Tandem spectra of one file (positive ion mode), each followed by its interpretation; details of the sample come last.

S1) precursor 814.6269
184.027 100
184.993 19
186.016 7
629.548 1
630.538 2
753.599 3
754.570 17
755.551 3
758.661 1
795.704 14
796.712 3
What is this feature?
Ion formula probably C46H89NO8P+. This scan alone may not settle the call. Eluted at 22.0 min.
Assigned peaks: m/z 184.027 C8H9O3P+• | m/z 186.016 C3H9NO6P+ | m/z 754.570 C43H81NO7P+ (loss of C3H8O)

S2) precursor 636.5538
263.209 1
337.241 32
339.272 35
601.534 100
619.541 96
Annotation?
Ion formula probably C39H74NO5+. Much of the strong signal is not assigned to this ion. Eluted at 22.3 min.

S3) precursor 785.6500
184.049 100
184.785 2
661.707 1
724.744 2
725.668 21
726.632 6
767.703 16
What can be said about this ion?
Likely the lipid SM 40:2;O2 (C45H89N2O6P, [M+H]+). This scan alone may not settle the call. Eluted at 22.3 min.

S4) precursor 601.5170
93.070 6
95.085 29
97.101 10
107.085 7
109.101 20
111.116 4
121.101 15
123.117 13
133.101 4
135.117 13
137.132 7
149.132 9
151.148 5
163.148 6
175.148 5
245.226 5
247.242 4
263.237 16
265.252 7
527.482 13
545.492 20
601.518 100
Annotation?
Ion formula probably C39H69O4+. Eluted at 22.4 min.
Assigned peaks: m/z 93.070 C7H9+ | m/z 95.085 C7H11+ | m/z 97.101 C7H13+ | m/z 107.085 C8H11+ | m/z 109.101 C8H13+ | m/z 111.116 C8H15+ | m/z 121.101 C9H13+ | m/z 123.117 C9H15+ | m/z 133.101 C10H13+ | m/z 135.117 C10H15+ | m/z 137.132 C10H17+ | m/z 149.132 C11H17+ | m/z 151.148 C11H19+ | m/z 163.148 C12H19+ | m/z 175.148 C13H19+ | m/z 245.226 C18H29+ | m/z 247.242 C18H31+ | m/z 263.237 C18H31O+ | m/z 265.252 C18H33O+ | m/z 527.482 C36H63O2+ (loss of C3H6O2) | m/z 545.492 C36H65O3+ (loss of C3H4O) | m/z 601.518 C39H69O4+ precursor

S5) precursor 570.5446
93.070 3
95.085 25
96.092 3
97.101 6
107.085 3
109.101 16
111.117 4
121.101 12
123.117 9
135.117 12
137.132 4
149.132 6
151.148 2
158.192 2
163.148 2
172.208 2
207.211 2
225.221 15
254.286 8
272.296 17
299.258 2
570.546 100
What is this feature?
Ion formula probably C35H72NO4+. This scan alone may not settle the call. Eluted at 22.5 min.
Assigned peaks: m/z 93.070 C7H9+ | m/z 95.085 C7H11+ | m/z 97.101 C7H13+ | m/z 107.085 C8H11+ | m/z 109.101 C8H13+ | m/z 111.117 C8H15+ | m/z 121.101 C9H13+ | m/z 123.117 C9H15+ | m/z 135.117 C10H15+ | m/z 137.132 C10H17+ | m/z 149.132 C11H17+ | m/z 151.148 C11H19+ | m/z 163.148 C12H19+ | m/z 207.211 C15H27+ | m/z 225.221 C15H29O+ | m/z 299.258 C18H35O3+ | m/z 570.546 C35H72NO4+ precursor

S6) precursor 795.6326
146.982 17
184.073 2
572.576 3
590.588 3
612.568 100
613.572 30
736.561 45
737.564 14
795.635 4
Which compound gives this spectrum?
C44H89N2NaO6P+; most likely C44H89N2O6P as [M+Na]+. No structure assigned. Likely class: Sphingolipids. Eluted at 22.5 min.
Assigned peaks: m/z 146.982 C2H5NaO4P+ | m/z 736.561 C41H80NNaO6P+ (loss of C3H9N) | m/z 795.635 C44H89N2NaO6P+ precursor

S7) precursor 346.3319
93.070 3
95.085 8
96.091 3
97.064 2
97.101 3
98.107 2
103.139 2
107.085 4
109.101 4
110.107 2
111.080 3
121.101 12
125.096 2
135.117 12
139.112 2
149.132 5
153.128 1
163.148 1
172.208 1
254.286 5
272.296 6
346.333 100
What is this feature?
Low-mass fragments fit 139.112 C9H15O+, 135.117 C10H15+, 121.101 C9H13+, 109.101 C8H13+, 107.085 C8H11+, 97.101 C7H13+, 95.085 C7H11+, 93.070 C7H9+. Eluted at 22.6 min.

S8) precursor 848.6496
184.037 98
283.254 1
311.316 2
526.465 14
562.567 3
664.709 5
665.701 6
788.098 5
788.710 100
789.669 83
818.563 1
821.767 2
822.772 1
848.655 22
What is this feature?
Ion formula probably C50H91NO7P+. This scan alone may not settle the call. Much of the strong signal is not assigned to this ion. Eluted at 22.7 min.

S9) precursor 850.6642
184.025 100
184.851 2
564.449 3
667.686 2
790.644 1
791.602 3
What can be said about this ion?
The ion is C50H93NO7P+. This scan alone may not settle the call. Eluted at 22.8 min.

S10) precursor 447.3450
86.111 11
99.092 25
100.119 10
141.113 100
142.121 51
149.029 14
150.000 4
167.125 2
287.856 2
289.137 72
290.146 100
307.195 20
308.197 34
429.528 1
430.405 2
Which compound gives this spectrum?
Ion formula probably C28H47O4+. This scan alone may not settle the call. Much of the strong signal is not assigned to this ion. Eluted at 22.8 min.

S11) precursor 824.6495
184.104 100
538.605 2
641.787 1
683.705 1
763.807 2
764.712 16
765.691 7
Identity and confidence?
Ion formula probably C48H91NO7P+. Much of the strong signal is not assigned to this ion. Eluted at 22.8 min.

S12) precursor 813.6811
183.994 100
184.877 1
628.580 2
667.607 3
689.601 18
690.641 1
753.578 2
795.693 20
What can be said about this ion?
Ion formula probably C47H94N2O6P+. This scan alone may not settle the call. Eluted at 22.9 min.

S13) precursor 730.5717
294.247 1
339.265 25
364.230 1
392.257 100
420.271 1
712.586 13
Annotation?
The ion is C41H81NO7P+. Likely class: Glycerophospholipids. This scan alone may not settle the call. Eluted at 22.9 min.
Assigned peaks: m/z 339.265 C17H40O4P+

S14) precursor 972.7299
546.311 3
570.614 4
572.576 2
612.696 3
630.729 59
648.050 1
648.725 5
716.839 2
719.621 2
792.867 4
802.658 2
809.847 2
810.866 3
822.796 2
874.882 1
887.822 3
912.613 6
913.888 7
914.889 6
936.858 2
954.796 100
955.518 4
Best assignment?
Ion formula probably C54H102NO13+. This scan alone may not settle the call. Eluted at 22.9 min.

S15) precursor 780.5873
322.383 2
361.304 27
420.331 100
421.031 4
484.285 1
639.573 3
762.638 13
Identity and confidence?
Ion formula probably C45H83NO7P+. This scan alone may not settle the call. Eluted at 22.9 min.

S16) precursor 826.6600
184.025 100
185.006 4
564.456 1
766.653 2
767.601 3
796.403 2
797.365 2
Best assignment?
Ion formula probably C48H91NO7P+. The selected precursor is its M+2 isotope peak. Eluted at 23.0 min.

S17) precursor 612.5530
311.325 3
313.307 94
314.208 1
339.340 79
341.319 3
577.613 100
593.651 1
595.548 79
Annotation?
The ion is C37H74NO5+. This scan alone may not settle the call. Eluted at 23.1 min.

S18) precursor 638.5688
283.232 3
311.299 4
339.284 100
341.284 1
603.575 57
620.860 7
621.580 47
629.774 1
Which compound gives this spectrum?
Ion formula probably C39H76NO5+. Much of the strong signal is not assigned to this ion. Eluted at 23.2 min.

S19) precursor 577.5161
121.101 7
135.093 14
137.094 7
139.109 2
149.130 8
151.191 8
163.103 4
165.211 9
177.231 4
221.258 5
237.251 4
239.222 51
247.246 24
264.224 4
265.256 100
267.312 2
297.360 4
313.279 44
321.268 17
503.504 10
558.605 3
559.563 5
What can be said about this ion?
Ion formula probably C37H69O4+. Much of the strong signal is not assigned to this ion. Eluted at 23.2 min.

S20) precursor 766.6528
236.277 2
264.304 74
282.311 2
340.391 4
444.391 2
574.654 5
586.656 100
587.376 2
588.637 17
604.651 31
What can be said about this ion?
The ion is C46H88NO7+. This scan alone may not settle the call. Much of the strong signal is not assigned to this ion. Eluted at 23.4 min.

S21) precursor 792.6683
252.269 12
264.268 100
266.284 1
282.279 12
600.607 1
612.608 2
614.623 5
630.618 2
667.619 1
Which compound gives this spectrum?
Likely the lipid HexCer 42:2;O2 (C48H91NO8, [M+H-H2O]+). Eluted at 23.4 min.
Assigned peaks: m/z 252.269 C17H34N+ | m/z 264.268 C18H34N+ | m/z 282.279 C18H36NO+ | m/z 614.623 C42H80NO+

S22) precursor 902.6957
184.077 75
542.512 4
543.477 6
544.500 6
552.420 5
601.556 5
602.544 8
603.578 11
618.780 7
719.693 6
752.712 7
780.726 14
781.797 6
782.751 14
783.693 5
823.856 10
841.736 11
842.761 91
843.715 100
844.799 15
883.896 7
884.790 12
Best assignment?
Ion formula probably C54H97NO7P+. Eluted at 23.6 min.

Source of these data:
Species: Homo sapiens
Acquired on: LTQ Velos ETD
Clinical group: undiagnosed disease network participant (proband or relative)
Method: LC-MS/MS lipidomics positive mode
Material: blood plasma
Study: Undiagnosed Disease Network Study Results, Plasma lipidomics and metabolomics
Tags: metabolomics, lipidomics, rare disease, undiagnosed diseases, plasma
